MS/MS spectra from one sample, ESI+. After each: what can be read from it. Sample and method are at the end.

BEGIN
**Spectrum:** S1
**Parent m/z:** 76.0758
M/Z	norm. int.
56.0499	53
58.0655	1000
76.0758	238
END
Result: Mass differences fit H2O to 58.0655. [M+H]+ of C3H9NO, probably N-Methylethanolamine, CNCCO. Retention time: 6.2 min. Energy setting: 30.
Possible structures for C3H9NO [M+H]+ (probability): N-Methylethanolamine, CNCCO: 74%; Trimethylamine N-oxide, C[N+](C)(C)[O-]: 4%; not listed: 22%

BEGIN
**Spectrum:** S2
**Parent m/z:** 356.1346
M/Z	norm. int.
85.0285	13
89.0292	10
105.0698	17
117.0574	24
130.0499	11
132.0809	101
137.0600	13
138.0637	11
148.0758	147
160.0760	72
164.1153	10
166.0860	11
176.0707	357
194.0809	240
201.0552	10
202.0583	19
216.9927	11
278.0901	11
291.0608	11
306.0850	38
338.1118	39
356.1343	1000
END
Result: Mass differences fit C6H10O5 to 194.0809, C6H12O6 to 176.0707. Ion formula probably C16H22NO8+. Retention time: 6.1 min. Energy setting: 30.

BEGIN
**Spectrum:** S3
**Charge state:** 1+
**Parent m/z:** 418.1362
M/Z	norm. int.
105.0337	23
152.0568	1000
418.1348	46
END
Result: Ion C18H20N5O7+, likely [M+H]+ of C18H19N5O7; structure open. Retention time: 6.1 min. Energy setting: 30.

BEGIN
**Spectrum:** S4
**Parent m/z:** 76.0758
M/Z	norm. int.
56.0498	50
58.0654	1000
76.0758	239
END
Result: Mass differences fit H2O to 58.0654. [M+H]+ of C3H9NO, probably N-Methylethanolamine, CNCCO. Retention time: 6.2 min. Energy setting: 30.
Possible structures for C3H9NO [M+H]+ (probability): N-Methylethanolamine, CNCCO: 74%; Trimethylamine N-oxide, C[N+](C)(C)[O-]: 4%; not listed: 22%

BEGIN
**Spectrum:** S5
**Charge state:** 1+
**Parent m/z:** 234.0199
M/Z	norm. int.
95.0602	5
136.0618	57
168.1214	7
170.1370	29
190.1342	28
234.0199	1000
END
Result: Ion formula probably C6H13KNO4S+. This ion alone may not settle the call. Retention time: 6.2 min. Energy setting: 30.

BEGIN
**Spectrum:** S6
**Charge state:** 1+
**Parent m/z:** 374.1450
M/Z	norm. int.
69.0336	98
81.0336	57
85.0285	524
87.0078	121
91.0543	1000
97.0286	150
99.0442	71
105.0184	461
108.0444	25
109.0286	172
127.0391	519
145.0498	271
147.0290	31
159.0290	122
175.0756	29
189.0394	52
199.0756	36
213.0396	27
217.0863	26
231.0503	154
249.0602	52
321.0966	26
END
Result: [M+NH4]+ of C16H20O9; a weak lead is O=C(O)CC(=O)OCC1OC(OCc2ccccc2)C(O)C(O)C1O or something close to it. Retention time: 6.2 min. Energy setting: 30.
Possible structures for C16H20O9 [M+NH4]+ (probability): O=C(O)CC(=O)OCC1OC(OCc2ccccc2)C(O)C(O)C1O: 56%; not listed: 44%

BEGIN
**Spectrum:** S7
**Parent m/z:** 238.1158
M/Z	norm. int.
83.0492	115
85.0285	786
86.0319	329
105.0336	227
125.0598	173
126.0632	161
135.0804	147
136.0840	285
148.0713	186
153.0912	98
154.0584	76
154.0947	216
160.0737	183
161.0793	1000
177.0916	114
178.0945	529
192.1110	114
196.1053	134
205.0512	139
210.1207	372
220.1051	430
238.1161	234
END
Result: Mass differences fit H2O to 220.1051, CO to 210.1207, C2H2O to 196.1053, C2H4O2 to 178.0945. Ion formula C13H17O4+; adduct and structure open. What was isolated is the M+1 isotope of that ion. Retention time: 6.0 min. Energy setting: 30.

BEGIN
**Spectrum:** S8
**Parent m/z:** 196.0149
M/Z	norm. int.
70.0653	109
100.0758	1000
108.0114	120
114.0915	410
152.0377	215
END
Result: Unassigned. The spectrum may be mixed. Retention time: 6.2 min. Energy setting: 30.

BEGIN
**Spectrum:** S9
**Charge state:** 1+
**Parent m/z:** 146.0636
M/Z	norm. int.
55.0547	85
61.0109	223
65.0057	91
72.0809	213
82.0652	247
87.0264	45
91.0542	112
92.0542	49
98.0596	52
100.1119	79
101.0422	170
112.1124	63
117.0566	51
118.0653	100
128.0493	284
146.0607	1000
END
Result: Mass differences fit CH3NO to 101.0422, CH4S to 98.0596. Low-mass fragments fit 82.0652 C5H8N+, 72.0809 C4H10N+, 55.0547 C4H7+. Retention time: 6.1 min. Energy setting: 30.

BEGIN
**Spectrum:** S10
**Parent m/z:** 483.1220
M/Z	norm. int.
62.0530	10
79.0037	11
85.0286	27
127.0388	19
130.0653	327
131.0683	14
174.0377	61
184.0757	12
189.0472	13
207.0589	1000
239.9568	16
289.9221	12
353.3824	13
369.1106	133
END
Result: Ion formula probably C16H27N4O9S2+. Retention time: 6.0 min. Energy setting: 30.

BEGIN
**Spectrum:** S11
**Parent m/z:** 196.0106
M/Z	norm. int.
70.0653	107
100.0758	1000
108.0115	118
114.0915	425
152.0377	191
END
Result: Unknown. The spectrum may be mixed. Retention time: 6.2 min. Energy setting: 30.

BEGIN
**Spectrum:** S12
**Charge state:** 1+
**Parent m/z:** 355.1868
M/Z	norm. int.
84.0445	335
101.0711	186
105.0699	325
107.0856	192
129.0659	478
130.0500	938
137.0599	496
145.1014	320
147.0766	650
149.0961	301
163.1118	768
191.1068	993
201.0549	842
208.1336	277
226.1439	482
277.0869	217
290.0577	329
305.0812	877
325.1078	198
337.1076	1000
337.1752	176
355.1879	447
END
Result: Mass differences fit H2O to 337.1752, C5H7NO3 to 226.1439. Ion C17H27N2O6+, likely [M+H]+ of C17H26N2O6; structure open. Class: Carboxylic acids and derivatives. A better scan would help confirm this. Retention time: 6.1 min. Energy setting: 30.

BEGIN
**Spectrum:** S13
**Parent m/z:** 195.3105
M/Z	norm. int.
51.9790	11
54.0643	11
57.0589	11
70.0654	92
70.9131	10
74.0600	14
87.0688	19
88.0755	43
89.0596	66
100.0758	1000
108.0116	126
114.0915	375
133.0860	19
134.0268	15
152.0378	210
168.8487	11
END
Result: Unassigned. Retention time: 6.2 min. Energy setting: 30.

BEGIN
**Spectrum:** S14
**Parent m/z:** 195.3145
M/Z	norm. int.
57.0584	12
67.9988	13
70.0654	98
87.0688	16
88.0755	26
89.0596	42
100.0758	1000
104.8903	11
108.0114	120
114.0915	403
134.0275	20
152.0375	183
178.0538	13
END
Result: No confident match or formula. The spectrum may be mixed. Retention time: 6.2 min. Energy setting: 30.

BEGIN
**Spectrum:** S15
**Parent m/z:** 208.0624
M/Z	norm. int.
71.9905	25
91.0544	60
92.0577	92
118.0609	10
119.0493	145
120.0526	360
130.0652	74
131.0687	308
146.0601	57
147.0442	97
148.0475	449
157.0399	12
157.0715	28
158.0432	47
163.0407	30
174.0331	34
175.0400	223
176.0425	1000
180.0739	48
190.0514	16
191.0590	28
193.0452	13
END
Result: Ion formula probably C10H11N2OS+. What was isolated is the M+1 isotope of that ion. The spectrum may be mixed. Retention time: 6.0 min. Energy setting: 30.

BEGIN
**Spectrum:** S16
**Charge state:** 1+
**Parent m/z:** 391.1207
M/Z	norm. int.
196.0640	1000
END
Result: [2M+H]+ of C6H13NO4S, probably MES, O=S(=O)(O)CCN1CCOCC1. This ion alone may not settle the call. Retention time: 6.2 min. Energy setting: 30.

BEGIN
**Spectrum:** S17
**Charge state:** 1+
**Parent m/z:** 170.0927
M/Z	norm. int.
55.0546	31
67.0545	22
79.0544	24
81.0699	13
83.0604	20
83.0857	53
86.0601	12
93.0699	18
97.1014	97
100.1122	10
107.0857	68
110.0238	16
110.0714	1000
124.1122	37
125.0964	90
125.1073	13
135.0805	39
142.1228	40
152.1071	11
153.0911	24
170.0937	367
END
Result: Mass differences fit C2H4O2 to 110.0714. [M+H]+ of C7H11N3O2, probably Histidine methyl ester, COC(=O)C(N)Cc1c[nH]cn1. Retention time: 6.1 min. Energy setting: 30.
Possible structures for C7H11N3O2 [M+H]+ (probability): Histidine methyl ester, COC(=O)C(N)Cc1c[nH]cn1: 78%; not listed: 22%

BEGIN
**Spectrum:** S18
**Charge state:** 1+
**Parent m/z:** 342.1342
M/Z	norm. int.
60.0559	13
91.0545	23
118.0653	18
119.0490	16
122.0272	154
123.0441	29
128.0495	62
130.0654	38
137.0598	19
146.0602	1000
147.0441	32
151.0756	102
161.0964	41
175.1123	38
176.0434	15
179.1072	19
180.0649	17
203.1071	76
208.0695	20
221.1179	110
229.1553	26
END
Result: Ion formula probably C19H20NO5+. Retention time: 6.1 min. Energy setting: 30.

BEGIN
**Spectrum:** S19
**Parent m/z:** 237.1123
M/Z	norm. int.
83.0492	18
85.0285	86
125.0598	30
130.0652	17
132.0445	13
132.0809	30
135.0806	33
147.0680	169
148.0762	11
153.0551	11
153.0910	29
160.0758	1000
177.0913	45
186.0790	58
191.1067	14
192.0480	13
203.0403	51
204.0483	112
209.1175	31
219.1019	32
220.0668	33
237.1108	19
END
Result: Ion formula C13H17O4+; adduct and structure open. A better scan would help confirm this. Some main peaks are unassigned, so the spectrum may be mixed. The spectrum may be mixed. Retention time: 6.0 min. Energy setting: 30.

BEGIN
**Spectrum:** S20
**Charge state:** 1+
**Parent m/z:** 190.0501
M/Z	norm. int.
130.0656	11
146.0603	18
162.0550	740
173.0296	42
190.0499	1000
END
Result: Mass differences fit CO to 162.0550. Tentatively Kynurenic acid, O=C(O)c1cc(=O)c2ccccc2[nH]1 (C10H7NO3, [M+H]+). Retention time: 6.1 min. Energy setting: 30.
Possible structures for C10H7NO3 [M+H]+ (probability): Kynurenic acid, O=C(O)c1cc(=O)c2ccccc2[nH]1: 52%; 8-hydroxy-2-quinolinecarboxylic acid, O=C(O)c1ccc2cccc(O)c2n1: 7%; not listed: 41%

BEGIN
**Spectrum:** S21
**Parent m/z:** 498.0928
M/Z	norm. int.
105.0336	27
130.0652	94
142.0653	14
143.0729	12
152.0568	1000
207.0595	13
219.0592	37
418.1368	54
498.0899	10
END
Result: Ion C18H20N5O10S+, likely [M+H]+ of C18H19N5O10S; structure open. Class: Purine nucleosides. Retention time: 6.0 min. Energy setting: 30.

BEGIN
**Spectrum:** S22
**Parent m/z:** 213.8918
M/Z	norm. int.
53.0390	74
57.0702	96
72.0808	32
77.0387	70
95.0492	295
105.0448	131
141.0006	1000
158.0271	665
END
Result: Unassigned. The spectrum may be mixed. Retention time: 6.2 min. Energy setting: 30.

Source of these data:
Sample origin: Arabidopsis thaliana
MS platform: Thermo Q Exactive HF hybrid Orbitrap
This injection: method: HILIC amide, positive mode; material: plant tissue
Title: Arabidopsis Nit1 knockout metabolomics
